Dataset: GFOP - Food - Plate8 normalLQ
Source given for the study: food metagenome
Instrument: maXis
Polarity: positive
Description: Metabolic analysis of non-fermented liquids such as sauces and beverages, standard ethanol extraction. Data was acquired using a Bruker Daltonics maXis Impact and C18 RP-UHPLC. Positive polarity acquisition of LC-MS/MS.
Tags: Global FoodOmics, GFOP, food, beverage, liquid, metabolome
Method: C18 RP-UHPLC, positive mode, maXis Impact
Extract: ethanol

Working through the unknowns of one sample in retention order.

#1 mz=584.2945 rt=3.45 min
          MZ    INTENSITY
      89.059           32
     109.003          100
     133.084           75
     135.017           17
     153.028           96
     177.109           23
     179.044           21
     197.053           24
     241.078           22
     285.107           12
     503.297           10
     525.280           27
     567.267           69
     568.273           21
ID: Precursor loses NH3 to 567.267. Low-mass fragments fit 89.059 C4H9O2+.

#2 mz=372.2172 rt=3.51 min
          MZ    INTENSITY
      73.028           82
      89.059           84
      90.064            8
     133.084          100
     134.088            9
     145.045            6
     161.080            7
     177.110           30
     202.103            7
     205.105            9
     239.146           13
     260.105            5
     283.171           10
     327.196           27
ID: Precursor loses CH3NO to 327.196. Low-mass fragments fit 73.028 C3H5O2+.

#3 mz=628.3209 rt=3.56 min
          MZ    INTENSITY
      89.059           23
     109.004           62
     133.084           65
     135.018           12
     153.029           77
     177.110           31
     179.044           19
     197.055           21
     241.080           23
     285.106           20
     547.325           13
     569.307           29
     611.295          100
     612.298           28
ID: Precursor loses NH3 to 611.295. Low-mass fragments fit 153.029 C6H5N2O3+, 89.059 C4H9O2+. Tentative formulas, best first: C31H47N3NaO9+ 0.31.

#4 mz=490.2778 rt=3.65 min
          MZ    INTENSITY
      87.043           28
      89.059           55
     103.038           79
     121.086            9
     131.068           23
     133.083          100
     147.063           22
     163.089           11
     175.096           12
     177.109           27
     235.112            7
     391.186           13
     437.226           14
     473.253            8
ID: Low-mass fragments fit 121.086 C5H13O3+.

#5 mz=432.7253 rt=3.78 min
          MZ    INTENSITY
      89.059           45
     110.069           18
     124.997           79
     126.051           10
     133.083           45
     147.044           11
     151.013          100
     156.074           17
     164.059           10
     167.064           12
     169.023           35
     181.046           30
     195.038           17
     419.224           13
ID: No confident match or formula.

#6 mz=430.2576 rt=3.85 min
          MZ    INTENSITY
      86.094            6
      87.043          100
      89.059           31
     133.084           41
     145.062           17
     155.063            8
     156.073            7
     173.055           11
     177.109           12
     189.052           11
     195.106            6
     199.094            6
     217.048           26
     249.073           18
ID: Low-mass fragments fit 173.055 C6H9N2O4+, 89.059 C4H9O2+.

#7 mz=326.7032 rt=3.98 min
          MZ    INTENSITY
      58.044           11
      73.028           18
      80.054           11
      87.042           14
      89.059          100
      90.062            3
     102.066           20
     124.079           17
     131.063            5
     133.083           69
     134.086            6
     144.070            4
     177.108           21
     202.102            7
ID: Low-mass fragments fit 102.066 C3H8N3O+, 89.059 C4H9O2+, 73.028 C3H5O2+.

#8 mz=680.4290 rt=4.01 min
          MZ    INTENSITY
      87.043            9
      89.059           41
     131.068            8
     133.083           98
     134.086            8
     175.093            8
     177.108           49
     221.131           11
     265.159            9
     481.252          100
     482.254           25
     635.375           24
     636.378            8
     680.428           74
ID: Low-mass fragments fit 89.059 C4H9O2+, 87.043 C4H7O2+.

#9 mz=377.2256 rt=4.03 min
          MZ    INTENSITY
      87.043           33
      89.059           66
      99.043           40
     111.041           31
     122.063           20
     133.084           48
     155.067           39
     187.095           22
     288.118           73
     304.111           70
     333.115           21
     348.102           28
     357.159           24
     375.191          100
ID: Low-mass fragments fit 87.043 C4H7O2+.

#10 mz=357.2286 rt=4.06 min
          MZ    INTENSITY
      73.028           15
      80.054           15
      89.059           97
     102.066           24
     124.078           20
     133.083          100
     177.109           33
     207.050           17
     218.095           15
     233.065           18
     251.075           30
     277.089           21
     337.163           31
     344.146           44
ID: Low-mass fragments fit 102.066 C3H8N3O+, 73.028 C3H5O2+.

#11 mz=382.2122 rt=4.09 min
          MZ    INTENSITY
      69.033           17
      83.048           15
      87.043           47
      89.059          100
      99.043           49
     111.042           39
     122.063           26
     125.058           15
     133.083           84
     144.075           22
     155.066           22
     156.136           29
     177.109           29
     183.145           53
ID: Low-mass fragments fit 87.043 C4H7O2+.

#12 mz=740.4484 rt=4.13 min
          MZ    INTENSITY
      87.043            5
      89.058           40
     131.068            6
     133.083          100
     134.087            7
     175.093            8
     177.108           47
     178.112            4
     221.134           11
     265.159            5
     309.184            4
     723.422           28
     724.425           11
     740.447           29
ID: Precursor loses NH3 to 723.422. Low-mass fragments fit 87.043 C4H7O2+.

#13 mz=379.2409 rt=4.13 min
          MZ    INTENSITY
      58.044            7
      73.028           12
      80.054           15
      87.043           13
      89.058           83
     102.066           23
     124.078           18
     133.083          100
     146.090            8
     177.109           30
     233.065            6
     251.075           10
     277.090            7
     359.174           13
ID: Low-mass fragments fit 87.043 C4H7O2+, 73.028 C3H5O2+.

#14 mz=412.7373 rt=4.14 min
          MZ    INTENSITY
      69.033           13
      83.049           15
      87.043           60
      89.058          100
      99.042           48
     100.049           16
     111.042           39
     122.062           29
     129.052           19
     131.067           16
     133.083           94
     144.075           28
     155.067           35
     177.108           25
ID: No annotation.

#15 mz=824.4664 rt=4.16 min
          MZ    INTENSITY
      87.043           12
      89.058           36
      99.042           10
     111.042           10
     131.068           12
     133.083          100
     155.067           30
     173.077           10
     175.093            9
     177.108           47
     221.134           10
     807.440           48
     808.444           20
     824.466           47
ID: Precursor loses NH3 to 807.440. Low-mass fragments fit 87.043 C4H7O2+.
